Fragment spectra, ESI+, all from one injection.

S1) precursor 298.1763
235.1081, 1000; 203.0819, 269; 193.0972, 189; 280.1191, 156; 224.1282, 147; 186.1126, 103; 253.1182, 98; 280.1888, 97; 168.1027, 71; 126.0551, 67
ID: Tentative composition C14H24N3O4+. Estimated probability 0.84. Elutes at 152 s.
Assigned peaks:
- 126.0551: C6H8NO2+
- 168.1027: C9H14NO2+
- 186.1126: C9H16NO3+
- 193.0972: C10H13N2O2+
- 203.0819: C11H11N2O2+
- 224.1282: C12H18NO3+
- 235.1081: C12H15N2O3+
- 253.1182: C12H17N2O4+

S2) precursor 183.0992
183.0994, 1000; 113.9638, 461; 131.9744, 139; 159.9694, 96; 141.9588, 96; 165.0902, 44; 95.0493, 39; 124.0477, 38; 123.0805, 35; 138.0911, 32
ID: Tentative composition C6H11N6O+. The call may need more than this one scan. Elutes at 152 s.

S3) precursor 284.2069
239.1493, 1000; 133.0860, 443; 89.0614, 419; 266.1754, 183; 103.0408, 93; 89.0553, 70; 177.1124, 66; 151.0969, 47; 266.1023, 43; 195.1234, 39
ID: C12H30NO6+; most likely C12H26O6 as [M+NH4]+. No structure assigned. Class: Organooxygen compounds. Estimated probability 0.89. Elutes at 152 s.
Assigned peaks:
- 133.0860: C6H13O3+
- 151.0969: C6H15O4+
- 239.1493: C10H23O6+
Candidates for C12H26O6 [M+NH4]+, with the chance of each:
- 3,6,9,12,15-Pentaoxaheptadecan-1-ol, CCOCCOCCOCCOCCOCCO 41%
- not listed 59%

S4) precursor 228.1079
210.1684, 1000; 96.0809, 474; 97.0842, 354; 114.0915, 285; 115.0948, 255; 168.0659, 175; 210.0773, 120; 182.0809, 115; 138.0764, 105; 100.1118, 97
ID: Tentative composition C7H18NO7+. This ion alone may not settle the call. Elutes at 152 s.

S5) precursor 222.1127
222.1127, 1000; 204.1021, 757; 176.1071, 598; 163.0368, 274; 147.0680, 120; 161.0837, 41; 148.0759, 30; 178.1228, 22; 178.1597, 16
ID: C12H16NO3+; most likely C12H15NO3 as [M+H]+. No structure assigned. Estimated probability 0.80. Elutes at 153 s.
Assigned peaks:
- 147.0680: C9H9NO+•
- 176.1071: C11H14NO+
- 204.1021: C12H14NO2+
- 222.1127: precursor

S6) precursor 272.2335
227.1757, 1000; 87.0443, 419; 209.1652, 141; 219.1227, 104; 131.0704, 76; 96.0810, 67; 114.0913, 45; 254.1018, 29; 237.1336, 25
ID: Tentative composition C14H30N3O2+. This scan alone may not settle the call. Estimated probability 0.89. Elutes at 153 s.
Assigned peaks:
- 87.0443: C4H7O2+
- 96.0810: C6H10N+
- 114.0913: C6H12NO+
- 209.1652: C12H21N2O+
- 227.1757: C12H23N2O2+

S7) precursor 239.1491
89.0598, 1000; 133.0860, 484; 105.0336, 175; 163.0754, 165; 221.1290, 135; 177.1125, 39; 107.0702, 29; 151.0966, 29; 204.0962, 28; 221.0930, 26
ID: [M+H]+ of C10H22O6; best candidate, uncertain: pentaethylene glycol, OCCOCCOCCOCCOCCO. Class: Organooxygen compounds. Estimated probability 0.68. Elutes at 156 s.
Assigned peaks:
- 89.0598: C4H9O2+
- 105.0336: C7H5O+
- 133.0860: C6H13O3+
Candidates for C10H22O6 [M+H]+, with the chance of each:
- pentaethylene glycol, OCCOCCOCCOCCOCCO 68%
- not listed 32%

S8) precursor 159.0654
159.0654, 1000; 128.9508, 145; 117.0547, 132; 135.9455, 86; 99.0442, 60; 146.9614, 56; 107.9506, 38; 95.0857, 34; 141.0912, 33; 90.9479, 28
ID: C7H11O4+; most likely C7H10O4 as [M+H]+. No structure assigned. Elutes at 157 s.

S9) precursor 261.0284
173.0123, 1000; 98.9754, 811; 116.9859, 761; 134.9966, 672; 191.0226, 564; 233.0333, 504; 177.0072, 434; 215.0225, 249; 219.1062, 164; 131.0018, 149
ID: Reads as calcium adduct ion (CaC8H13O7+). Estimated probability 0.82. Elutes at 159 s.

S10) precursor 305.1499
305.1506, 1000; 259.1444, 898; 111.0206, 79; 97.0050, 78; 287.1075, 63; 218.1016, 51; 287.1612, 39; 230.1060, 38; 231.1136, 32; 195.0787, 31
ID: Tentative composition C16H21N2O4+. This scan alone may not settle the call. Estimated probability 0.88. Elutes at 160 s.
Assigned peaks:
- 259.1444: C15H19N2O2+
- 305.1506: precursor

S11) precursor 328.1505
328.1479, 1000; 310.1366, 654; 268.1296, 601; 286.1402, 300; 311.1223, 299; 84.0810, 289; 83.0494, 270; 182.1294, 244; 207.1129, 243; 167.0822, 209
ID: Losses from the precursor: C2H2O to 286.1402, C2H4O2 to 268.1296. Small ions: 167.0822 C8H11N2O2+, 84.0810 C5H10N+, 83.0494 C5H7O+. Possible markers: 84.0810 (lysine or pipecolate immonium). Elutes at 160 s.

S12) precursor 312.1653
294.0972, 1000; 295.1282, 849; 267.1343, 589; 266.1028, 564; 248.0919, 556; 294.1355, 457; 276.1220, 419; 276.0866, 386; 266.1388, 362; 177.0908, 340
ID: Tentative composition C12H26NO8+. This scan alone may not settle the call. Elutes at 162 s.

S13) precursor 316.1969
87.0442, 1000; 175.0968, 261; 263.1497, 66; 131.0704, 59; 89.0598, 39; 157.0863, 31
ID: Tentative composition C12H30NO8+. Estimated probability 0.66. Elutes at 163 s.
Assigned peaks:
- 87.0442: C4H7O2+
- 131.0704: C6H11O3+
- 263.1497: C12H23O6+

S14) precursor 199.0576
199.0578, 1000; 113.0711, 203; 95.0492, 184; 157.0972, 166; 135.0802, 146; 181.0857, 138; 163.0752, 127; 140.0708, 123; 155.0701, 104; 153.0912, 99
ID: Ion formula C7H12NaO5+; adduct and structure open. This ion alone may not settle the call. Elutes at 164 s.

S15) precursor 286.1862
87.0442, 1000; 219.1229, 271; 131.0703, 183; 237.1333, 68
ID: C11H28NO7+; most likely C11H24O7 as [M+NH4]+. No structure assigned. Estimated probability 0.71. Elutes at 166 s.
Assigned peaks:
- 87.0442: C4H7O2+
- 131.0703: C6H11O3+
- 219.1229: C10H19O5+
- 237.1333: C10H21O6+
Candidates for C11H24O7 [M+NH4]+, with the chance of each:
- COC(O)COCCOCCOCCOCCO 15%
- not listed 85%

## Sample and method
Source given for the study: environmental samples
Acquired on: Q Exactive
Study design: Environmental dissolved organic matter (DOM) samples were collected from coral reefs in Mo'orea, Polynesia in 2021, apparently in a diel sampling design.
This injection: setting: coral reef; material: reef water dissolved organic matter
Project: Moorea2021 Diel PearlJam Recharge
Keywords: Coral reefs, DOM
MassIVE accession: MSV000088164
